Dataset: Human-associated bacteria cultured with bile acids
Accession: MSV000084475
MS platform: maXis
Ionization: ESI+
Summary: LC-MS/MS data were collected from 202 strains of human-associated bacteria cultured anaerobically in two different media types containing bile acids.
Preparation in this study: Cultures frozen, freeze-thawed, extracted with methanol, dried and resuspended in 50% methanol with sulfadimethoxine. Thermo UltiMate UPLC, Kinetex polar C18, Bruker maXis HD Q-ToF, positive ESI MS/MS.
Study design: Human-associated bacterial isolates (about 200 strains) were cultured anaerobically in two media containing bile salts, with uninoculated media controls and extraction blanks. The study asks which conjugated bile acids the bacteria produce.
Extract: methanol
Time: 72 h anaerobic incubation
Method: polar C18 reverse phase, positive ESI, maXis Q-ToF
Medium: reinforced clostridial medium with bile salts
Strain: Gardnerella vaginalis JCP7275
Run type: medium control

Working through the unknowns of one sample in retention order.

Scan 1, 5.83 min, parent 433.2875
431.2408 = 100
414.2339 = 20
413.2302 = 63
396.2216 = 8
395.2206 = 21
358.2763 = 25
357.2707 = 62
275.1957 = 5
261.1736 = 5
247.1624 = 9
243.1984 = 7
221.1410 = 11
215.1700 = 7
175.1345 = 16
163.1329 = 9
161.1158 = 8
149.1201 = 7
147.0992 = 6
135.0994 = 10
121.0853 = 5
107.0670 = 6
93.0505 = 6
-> Low-mass fragments fit 163.1329 C8H19O3+, 121.0853 C5H13O3+.

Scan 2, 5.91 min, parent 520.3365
520.3404 = 8 precursor
481.2753 = 7
473.2443 = 8
468.2603 = 11
467.2635 = 30
450.2525 = 18
449.2532 = 100
446.7191 = 7
432.2363 = 13
431.3731 = 9
431.2447 = 89 C21H38NO6P+•
415.2895 = 14
414.2328 = 9
413.2325 = 23
395.2177 = 13 C18H36O7P+
264.2562 = 6
185.0648 = 16
184.0608 = 92 C8H10NO4+
129.9765 = 7
129.0357 = 6
121.0832 = 6
104.0865 = 12
-> Tentatively the lipid LPC 18:2 (C26H50NO7P, [M+H]+). This scan alone may not settle the call.

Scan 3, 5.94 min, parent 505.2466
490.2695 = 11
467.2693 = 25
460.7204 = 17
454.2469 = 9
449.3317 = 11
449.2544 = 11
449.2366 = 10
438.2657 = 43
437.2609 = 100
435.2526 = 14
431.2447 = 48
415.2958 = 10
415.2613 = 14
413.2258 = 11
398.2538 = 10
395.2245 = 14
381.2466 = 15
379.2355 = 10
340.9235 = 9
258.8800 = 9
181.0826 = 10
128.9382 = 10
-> Best ion formula, uncertain: C25H37N4O5S+. This scan alone may not settle the call.

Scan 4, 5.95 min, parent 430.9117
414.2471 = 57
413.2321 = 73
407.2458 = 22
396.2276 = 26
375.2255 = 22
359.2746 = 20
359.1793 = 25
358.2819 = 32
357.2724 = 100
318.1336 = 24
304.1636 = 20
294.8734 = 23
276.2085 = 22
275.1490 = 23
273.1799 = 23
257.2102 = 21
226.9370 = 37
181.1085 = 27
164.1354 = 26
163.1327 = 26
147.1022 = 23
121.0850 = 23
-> Probably not a sample metabolite as such: salt cluster ion, C6H6O12Na7+. This scan alone may not settle the call.

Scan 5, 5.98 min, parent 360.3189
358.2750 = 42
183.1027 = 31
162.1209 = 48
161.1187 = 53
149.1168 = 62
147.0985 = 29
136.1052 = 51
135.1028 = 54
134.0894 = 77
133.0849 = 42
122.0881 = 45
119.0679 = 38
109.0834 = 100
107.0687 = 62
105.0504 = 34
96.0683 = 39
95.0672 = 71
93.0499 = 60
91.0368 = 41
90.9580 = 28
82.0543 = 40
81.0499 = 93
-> Low-mass fragments fit 149.1168 C7H17O3+.

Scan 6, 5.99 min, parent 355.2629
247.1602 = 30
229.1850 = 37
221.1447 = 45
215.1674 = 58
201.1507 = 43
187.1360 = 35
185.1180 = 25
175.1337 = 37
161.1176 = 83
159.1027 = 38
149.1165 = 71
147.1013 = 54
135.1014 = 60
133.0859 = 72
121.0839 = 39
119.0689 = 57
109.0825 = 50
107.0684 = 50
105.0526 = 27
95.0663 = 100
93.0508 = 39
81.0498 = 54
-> Ion formula C24H35O2+; adduct and structure open. This scan alone may not settle the call. Some main peaks are unassigned, so the spectrum may be mixed.

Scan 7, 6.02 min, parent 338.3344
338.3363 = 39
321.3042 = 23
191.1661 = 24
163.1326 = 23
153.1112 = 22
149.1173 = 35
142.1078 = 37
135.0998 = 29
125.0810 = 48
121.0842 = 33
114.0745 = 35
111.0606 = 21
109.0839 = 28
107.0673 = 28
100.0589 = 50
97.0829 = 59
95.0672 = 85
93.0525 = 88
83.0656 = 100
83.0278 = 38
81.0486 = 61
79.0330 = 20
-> No confident match or formula.

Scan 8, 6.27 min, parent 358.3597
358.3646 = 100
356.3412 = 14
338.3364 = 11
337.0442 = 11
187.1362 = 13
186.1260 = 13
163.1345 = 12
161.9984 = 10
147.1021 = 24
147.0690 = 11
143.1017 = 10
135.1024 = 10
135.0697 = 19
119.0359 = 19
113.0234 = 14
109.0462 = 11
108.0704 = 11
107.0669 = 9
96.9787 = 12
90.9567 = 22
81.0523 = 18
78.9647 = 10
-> Low-mass fragments fit 147.1021 C7H15O3+, 135.1024 C6H15O3+, 113.0234 C5H5O3+.

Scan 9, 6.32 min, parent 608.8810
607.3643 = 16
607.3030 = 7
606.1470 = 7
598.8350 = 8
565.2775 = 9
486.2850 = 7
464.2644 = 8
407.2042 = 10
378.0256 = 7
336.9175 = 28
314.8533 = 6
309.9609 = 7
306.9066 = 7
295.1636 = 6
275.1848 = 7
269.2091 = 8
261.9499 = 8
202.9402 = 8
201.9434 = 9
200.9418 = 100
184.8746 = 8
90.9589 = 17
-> Reads as inorganic or metal-containing ion. This scan alone may not settle the call.

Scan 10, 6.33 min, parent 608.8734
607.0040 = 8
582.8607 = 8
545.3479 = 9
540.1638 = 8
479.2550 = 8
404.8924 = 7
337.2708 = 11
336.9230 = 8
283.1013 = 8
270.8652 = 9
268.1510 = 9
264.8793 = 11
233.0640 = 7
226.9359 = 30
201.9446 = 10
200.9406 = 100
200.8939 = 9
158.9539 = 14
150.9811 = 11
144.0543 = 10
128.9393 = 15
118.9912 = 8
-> Reads as inorganic or metal-containing ion.

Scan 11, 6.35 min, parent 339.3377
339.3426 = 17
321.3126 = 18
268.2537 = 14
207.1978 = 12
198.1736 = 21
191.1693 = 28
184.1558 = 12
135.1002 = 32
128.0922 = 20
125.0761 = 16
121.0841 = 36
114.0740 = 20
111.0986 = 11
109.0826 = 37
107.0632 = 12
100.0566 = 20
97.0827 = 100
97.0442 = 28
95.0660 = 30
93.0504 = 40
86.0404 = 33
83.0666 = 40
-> Best ion formula, uncertain: C21H43N2O+. This scan alone may not settle the call. Some main peaks are unassigned, so the spectrum may be mixed.

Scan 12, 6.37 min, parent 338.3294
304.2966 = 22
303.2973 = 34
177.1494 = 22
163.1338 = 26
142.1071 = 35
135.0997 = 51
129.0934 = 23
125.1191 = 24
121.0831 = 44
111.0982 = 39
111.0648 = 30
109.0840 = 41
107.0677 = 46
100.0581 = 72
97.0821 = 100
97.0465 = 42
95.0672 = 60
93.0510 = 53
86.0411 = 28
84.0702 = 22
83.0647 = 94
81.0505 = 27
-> No confident match or formula.

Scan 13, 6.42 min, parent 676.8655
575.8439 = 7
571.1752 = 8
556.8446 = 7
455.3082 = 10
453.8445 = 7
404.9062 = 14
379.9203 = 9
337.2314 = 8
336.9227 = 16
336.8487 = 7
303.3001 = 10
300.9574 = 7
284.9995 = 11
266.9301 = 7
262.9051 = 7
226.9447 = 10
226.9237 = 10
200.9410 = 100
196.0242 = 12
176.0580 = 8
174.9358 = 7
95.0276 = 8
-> Reads as inorganic or metal-containing ion.

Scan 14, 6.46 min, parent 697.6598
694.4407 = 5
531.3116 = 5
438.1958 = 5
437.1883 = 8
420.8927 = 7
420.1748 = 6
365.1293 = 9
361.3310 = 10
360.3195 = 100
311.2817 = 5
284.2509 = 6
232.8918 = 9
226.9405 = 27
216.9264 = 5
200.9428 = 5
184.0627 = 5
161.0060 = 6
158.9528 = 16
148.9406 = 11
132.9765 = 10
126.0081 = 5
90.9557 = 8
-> Ion formula C44H86N2NaO2+; adduct and structure open. This scan alone may not settle the call. Some main peaks are unassigned, so the spectrum may be mixed.

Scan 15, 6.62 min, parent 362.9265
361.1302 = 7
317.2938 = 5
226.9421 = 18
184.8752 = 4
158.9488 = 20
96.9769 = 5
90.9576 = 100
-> Reads as inorganic or metal-containing ion.

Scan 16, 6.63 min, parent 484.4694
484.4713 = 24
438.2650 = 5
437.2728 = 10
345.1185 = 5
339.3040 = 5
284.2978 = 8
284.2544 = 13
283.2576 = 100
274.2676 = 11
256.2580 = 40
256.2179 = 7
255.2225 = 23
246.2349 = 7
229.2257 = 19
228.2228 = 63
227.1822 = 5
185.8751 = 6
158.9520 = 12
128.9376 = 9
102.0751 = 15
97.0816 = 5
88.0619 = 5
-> Best ion formula, uncertain: C30H62NO3+. This scan alone may not settle the call. Some main peaks are unassigned, so the spectrum may be mixed.

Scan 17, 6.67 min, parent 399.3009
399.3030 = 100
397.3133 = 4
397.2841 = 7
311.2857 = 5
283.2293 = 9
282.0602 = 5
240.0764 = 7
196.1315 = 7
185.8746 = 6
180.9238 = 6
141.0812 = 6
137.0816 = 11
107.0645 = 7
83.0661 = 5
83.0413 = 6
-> Best ion formula, uncertain: C25H39N2O2+. This scan alone may not settle the call.

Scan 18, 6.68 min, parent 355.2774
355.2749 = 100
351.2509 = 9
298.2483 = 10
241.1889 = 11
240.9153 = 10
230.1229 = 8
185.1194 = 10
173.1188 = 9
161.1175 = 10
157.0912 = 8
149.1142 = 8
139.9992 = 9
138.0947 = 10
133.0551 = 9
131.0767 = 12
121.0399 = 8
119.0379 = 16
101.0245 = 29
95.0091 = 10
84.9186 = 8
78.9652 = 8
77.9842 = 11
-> Unassigned.

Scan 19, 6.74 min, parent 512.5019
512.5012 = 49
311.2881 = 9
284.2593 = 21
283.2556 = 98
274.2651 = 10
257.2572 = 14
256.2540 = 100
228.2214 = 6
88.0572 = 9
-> Best ion formula, uncertain: C32H66NO3+. This scan alone may not settle the call. Some main peaks are unassigned, so the spectrum may be mixed.

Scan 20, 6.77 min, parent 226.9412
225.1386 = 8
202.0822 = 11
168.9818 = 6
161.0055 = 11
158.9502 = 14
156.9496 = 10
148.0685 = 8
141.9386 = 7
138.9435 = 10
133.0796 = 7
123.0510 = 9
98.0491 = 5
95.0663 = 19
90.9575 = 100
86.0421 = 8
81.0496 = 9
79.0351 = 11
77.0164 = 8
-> Best ion formula, uncertain: C8HCl2N2O2+.

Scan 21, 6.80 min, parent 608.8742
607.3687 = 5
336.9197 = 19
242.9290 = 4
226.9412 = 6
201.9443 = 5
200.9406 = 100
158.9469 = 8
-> Probably not a sample metabolite as such: salt cluster ion, C7H9N2O18Na7K+. This scan alone may not settle the call.

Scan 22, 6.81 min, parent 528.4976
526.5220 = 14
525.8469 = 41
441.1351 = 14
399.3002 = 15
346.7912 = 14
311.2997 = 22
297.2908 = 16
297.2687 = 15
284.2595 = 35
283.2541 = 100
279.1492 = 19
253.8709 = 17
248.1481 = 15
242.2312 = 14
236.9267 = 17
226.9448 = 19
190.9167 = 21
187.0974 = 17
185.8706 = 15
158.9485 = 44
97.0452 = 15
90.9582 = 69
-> Best ion formula, uncertain: C32H66NO4+. This scan alone may not settle the call. Some main peaks are unassigned, so the spectrum may be mixed.
